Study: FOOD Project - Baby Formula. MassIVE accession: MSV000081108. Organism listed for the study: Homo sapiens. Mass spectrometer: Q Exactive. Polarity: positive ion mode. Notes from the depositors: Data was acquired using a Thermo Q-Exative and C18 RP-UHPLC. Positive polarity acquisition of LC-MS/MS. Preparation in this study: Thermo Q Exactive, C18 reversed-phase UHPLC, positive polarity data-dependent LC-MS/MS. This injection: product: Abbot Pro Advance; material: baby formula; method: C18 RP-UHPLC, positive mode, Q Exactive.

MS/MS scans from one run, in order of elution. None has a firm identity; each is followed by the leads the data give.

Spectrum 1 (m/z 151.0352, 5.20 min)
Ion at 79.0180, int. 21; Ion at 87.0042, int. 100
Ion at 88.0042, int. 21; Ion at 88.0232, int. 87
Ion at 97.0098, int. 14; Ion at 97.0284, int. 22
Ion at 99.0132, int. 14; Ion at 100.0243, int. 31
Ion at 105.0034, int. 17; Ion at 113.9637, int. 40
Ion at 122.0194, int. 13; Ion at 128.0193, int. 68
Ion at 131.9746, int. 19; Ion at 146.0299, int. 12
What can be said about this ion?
Reads as magnesium adduct ion (MgC5H7N2O2+). (p = 0.64)

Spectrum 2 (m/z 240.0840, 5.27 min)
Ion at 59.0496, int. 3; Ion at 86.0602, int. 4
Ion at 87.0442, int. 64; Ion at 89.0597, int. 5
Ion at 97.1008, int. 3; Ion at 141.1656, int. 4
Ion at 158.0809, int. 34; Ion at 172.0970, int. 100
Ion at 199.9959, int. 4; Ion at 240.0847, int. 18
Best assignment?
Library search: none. Formula candidates: C9H15NNaO5+ (89% of fragment height). Small ions: 172.0970 C8H14NO3+, 89.0597 C4H9O2+, 87.0442 C4H7O2+.

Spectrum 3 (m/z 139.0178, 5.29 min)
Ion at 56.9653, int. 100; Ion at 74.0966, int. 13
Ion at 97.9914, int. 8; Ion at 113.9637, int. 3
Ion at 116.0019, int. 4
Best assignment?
Reads as inorganic or metal-containing ion. (p = 0.80)

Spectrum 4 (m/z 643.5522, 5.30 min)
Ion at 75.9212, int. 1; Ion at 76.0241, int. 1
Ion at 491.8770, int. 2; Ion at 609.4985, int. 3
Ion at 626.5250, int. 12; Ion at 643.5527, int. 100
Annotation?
Reads as inorganic or metal-containing ion. A better scan would help confirm this. (p = 0.78)

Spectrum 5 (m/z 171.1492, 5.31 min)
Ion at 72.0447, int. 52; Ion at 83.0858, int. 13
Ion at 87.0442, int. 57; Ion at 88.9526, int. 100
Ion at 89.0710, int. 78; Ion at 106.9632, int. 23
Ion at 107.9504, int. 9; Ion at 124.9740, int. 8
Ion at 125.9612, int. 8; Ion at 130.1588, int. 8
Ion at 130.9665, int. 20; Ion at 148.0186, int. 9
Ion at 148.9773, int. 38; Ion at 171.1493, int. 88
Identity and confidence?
Ion C9H19N2O+, likely [M+H]+ of C9H18N2O; structure open. Some main peaks are unassigned, so the spectrum may be mixed.

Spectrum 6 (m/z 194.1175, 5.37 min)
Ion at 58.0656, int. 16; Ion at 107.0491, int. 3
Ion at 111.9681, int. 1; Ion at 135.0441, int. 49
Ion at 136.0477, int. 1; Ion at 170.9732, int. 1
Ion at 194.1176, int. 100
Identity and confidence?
Tentatively (4-carboxyphenyl)methyl-trimethylazanium, C[N+](C)(C)Cc1ccc(C(=O)O)cc1 (C11H16NO2, [M]+). (p = 0.58).
Fragment ions: 58.0656 C3H8N+ (loss of C8H8O2); 107.0491 C7H7O+ (loss of C4H9NO); 135.0441 C8H7O2+ (loss of C3H9N); 194.1176 C11H16NO2+ (precursor)
Structure candidates for C11H16NO2 [M]+, most likely first: 58% (4-carboxyphenyl)methyl-trimethylazanium, C[N+](C)(C)Cc1ccc(C(=O)O)cc1; 6% (3-carboxyphenyl)methyl-trimethylazanium, C[N+](C)(C)Cc1cccc(C(=O)O)c1; 36% none of these

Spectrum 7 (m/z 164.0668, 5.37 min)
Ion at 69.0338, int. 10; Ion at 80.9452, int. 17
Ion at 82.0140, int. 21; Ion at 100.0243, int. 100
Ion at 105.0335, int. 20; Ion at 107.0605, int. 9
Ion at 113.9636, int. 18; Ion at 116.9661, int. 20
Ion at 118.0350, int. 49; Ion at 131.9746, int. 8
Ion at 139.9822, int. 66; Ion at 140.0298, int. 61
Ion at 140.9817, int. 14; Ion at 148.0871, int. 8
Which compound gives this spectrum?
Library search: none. Formula: undetermined. Small ions: 69.0338 C4H5O+.

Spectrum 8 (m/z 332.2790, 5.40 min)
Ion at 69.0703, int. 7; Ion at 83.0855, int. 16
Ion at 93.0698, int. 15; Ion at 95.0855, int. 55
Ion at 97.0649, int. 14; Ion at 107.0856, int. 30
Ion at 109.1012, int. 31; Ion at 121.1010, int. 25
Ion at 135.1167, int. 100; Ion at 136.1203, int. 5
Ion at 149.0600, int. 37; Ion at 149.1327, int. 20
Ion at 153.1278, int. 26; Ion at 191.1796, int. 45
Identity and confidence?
Ion C18H38NO4+, likely [M+NH4]+ of C18H34O4; structure open. (p = 0.88).
Fragment ions: 69.0703 C5H9+; 83.0855 C6H11+; 93.0698 C7H9+; 95.0855 C7H11+; 97.0649 C6H9O+; 107.0856 C8H11+; 109.1012 C8H13+; 121.1010 C9H13+; 135.1167 C10H15+ (loss of C8H23NO4); 149.1327 C11H17+ (loss of C7H21NO4); 153.1278 C10H17O+ (loss of C8H21NO3)
Structure candidates for C18H34O4 [M+NH4]+, most likely first: 29% CC(C)CC(C)(C#CC(C)(CC(C)C)OCCO)OCCO; 71% none of these

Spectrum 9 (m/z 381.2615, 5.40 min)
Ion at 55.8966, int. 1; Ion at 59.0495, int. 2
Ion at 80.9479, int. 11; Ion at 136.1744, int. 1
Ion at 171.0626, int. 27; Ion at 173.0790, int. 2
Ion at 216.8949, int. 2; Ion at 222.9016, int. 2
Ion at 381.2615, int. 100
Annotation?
Ion C20H38NaO5+, likely [M+Na]+ of C20H38O5; structure open. Another ion of the same compound would help confirm this. (p = 0.83).
Fragment ions: 59.0495 C3H7O+; 171.0626 C6H12NaO4+; 173.0790 C6H14NaO4+; 381.2615 C20H38NaO5+ (precursor)

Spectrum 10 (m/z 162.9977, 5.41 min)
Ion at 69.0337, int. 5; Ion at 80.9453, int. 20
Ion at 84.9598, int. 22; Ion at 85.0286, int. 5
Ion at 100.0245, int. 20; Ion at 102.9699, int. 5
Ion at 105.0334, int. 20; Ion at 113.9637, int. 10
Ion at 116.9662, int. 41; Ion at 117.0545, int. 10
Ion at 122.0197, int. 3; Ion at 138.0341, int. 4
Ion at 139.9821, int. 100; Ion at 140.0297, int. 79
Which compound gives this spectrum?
Reads as inorganic or metal-containing ion. (p = 0.80)

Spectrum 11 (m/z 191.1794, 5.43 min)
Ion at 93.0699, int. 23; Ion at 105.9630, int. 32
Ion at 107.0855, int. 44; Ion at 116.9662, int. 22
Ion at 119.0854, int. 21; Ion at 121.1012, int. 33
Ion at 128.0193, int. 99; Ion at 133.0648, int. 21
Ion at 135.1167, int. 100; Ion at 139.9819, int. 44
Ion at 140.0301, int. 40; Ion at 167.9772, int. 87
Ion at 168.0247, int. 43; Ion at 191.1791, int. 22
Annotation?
Tentative composition C14H23+. May be an in-source fragment. Some main peaks are unassigned, so the spectrum may be mixed.

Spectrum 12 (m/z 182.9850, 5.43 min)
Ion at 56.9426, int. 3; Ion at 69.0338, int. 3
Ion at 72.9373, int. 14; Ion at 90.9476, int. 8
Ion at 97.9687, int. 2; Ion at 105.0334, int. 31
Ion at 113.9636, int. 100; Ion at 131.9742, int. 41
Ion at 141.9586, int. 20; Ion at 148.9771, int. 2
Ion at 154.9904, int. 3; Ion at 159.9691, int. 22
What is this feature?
Reads as inorganic or metal-containing ion. (p = 0.80)

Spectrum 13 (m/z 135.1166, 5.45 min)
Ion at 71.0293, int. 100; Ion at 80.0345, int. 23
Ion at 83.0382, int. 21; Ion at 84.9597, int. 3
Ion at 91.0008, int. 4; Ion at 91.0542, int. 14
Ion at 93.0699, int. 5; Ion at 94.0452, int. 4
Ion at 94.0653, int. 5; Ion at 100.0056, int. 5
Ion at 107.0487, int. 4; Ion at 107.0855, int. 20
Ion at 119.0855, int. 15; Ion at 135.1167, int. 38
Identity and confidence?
Composition C10H15+; not identified further. May be an in-source fragment.

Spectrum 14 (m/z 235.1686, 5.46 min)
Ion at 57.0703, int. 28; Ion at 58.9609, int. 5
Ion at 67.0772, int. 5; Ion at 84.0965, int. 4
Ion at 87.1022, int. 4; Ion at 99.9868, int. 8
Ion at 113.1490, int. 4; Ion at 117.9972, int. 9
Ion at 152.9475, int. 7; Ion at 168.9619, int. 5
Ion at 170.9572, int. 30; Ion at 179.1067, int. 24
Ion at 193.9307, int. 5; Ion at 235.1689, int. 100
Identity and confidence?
Tentative composition C15H23O2+. This spectrum alone may not be enough to confirm it.

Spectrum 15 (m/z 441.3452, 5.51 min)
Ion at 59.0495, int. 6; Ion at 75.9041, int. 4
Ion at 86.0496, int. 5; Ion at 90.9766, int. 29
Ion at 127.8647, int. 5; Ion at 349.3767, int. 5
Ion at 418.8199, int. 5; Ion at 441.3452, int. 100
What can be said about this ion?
Composition C26H46N2NaO2+; not identified further. Another ion of the same compound would help confirm this.

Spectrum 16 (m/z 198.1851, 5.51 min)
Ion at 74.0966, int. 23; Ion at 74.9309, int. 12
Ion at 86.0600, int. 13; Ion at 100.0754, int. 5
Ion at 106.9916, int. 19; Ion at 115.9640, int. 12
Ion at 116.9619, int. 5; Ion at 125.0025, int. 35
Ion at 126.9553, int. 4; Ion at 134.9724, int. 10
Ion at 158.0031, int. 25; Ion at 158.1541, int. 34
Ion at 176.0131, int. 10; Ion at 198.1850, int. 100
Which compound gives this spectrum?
Tentative composition C12H24NO+. This spectrum alone may not be enough to confirm it.

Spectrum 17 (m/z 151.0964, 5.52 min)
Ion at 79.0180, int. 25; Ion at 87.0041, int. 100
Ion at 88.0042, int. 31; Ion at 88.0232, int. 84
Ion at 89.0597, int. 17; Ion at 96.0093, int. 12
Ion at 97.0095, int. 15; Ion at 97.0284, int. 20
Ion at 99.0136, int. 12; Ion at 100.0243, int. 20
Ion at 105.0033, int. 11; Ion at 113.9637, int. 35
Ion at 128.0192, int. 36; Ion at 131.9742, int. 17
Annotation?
Composition C6H15O4+; not identified further. Some main peaks are unassigned, so the spectrum may be mixed.

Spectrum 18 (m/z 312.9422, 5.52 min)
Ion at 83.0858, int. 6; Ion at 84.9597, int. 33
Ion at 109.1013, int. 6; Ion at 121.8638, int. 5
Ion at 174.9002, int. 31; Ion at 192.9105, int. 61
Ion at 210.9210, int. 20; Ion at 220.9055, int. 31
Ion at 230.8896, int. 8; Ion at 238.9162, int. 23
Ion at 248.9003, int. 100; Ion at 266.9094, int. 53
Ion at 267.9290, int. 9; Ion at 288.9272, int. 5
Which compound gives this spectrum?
Reads as inorganic or metal-containing ion. (p = 0.80)

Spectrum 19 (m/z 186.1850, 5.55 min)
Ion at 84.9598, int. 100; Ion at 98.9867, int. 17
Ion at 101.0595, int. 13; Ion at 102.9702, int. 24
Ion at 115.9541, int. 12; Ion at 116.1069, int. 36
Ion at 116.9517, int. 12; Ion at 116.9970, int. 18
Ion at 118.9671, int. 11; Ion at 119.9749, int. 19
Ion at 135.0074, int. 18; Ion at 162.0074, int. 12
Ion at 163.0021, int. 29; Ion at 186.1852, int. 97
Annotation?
Ion C11H24NO+, likely [M+H]+ of C11H23NO; structure open. Some main peaks are unassigned, so the spectrum may be mixed.

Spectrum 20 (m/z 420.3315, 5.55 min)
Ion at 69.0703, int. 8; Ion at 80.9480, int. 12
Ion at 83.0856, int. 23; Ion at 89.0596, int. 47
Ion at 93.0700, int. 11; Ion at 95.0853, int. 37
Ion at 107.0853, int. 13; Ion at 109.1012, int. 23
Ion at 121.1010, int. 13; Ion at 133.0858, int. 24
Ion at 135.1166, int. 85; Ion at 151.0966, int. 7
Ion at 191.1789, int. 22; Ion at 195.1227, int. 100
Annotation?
Ion C22H46NO6+, likely [M+NH4]+ of C22H42O6; structure open. (p = 0.89).
Fragment ions: 69.0703 C5H9+; 83.0856 C6H11+; 93.0700 C7H9+; 95.0853 C7H11+; 107.0853 C8H11+; 109.1012 C8H13+; 121.1010 C9H13+; 135.1166 C10H15+; 151.0966 C6H15O4+; 191.1789 C14H23+; 195.1227 C8H19O5+

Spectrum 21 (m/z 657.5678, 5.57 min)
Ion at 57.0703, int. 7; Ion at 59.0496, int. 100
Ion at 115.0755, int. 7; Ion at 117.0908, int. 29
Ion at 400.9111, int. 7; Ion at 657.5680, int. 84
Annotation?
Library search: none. Formula candidates: C39H77O7+ (89% of fragment height). Small ions: 115.0755 C6H11O2+, 59.0496 C3H7O+, 57.0703 C4H9+.

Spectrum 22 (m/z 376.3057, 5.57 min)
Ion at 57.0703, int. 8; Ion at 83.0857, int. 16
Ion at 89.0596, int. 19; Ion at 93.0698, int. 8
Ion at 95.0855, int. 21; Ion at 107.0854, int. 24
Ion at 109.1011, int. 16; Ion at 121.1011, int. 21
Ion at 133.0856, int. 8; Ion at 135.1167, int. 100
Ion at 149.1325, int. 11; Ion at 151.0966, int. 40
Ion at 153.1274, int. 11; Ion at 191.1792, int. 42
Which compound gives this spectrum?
Ion C20H42NO5+, likely [M+NH4]+ of C20H38O5; structure open. (p = 0.88).
Fragment ions: 57.0703 C4H9+; 83.0857 C6H11+; 93.0698 C7H9+; 95.0855 C7H11+; 107.0854 C8H11+; 109.1011 C8H13+; 121.1011 C9H13+; 135.1167 C10H15+; 149.1325 C11H17+; 151.0966 C6H15O4+; 153.1274 C10H17O+; 191.1792 C14H23+ (loss of C6H19NO5)

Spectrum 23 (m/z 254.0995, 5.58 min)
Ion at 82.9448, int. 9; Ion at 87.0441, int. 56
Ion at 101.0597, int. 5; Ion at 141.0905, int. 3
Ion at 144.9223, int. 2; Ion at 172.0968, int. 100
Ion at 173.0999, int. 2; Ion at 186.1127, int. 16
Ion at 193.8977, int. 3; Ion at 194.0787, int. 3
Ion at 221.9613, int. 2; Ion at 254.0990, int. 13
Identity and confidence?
Tentatively 2-[acetyl(2-acetyloxyethyl)amino]ethyl acetate, CC(=O)OCCN(CCOC(C)=O)C(C)=O (C10H17NO5, [M+Na]+). (p = 0.65).
Fragment ions: 87.0441 C4H7O2+ (loss of C6H10NNaO3); 101.0597 C5H9O2+ (loss of C5H8NNaO3); 172.0968 C8H14NO3+ (loss of C2H3NaO2); 186.1127 C9H16NO3+ (loss of CHNaO2); 254.0990 C10H17NNaO5+ (precursor)
Structure candidates for C10H17NO5 [M+Na]+, most likely first: 65% 2-[acetyl(2-acetyloxyethyl)amino]ethyl acetate, CC(=O)OCCN(CCOC(C)=O)C(C)=O; 35% none of these

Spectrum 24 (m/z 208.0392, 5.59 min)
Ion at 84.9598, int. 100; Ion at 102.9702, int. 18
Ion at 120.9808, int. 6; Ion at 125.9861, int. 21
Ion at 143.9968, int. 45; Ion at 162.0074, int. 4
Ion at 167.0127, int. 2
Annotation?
Reads as calcium adduct ion (CaC7H10N3O2+). (p = 0.80)

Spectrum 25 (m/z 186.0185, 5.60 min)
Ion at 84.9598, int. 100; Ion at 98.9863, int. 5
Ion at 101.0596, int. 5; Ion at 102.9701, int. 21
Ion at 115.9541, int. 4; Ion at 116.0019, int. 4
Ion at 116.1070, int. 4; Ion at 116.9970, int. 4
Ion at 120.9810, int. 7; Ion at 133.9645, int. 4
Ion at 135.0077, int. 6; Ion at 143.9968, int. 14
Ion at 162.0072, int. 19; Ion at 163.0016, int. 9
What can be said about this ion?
Reads as calcium adduct ion (CaC4H8N3O3+). (p = 0.61)

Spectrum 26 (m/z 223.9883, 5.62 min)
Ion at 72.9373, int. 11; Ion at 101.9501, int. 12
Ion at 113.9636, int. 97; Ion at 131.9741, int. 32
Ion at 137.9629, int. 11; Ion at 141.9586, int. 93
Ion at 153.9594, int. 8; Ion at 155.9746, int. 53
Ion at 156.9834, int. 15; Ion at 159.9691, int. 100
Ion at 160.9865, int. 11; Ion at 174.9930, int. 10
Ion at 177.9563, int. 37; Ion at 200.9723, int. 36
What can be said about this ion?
Reads as inorganic or metal-containing ion. (p = 0.80)

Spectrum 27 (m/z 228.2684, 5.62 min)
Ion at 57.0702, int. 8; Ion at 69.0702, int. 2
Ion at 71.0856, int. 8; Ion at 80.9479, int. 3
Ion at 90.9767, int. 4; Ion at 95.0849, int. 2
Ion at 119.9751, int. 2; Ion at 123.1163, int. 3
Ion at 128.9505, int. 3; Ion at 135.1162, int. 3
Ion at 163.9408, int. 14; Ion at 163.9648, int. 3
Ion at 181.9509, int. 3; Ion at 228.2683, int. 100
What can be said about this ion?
Composition C15H34N+; not identified further.

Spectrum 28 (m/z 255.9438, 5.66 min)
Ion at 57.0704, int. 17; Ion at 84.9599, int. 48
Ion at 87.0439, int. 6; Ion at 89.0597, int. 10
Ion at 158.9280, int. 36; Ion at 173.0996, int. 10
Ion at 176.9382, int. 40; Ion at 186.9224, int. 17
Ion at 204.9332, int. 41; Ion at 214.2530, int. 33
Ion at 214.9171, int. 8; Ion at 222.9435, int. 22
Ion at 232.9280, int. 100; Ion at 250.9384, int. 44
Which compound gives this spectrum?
Reads as inorganic or metal-containing ion. (p = 0.80)

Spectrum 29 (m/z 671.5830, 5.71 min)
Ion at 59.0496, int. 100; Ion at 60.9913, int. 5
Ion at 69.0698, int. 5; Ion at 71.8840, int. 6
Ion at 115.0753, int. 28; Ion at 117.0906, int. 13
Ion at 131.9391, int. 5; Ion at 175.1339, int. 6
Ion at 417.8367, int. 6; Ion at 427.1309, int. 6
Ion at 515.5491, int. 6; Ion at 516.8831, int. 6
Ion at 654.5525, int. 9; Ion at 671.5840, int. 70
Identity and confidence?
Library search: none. Formula candidates: C40H79O7+ (51% of fragment height). Top candidate: [M+H]+ of C40H78O7. Under C40H79O7+: assigned ions: 117.0906 C6H13O2+, 115.0753 C6H11O2+, 69.0698 C5H9+, 60.9913 CHO3+, 59.0496 C3H7O+.
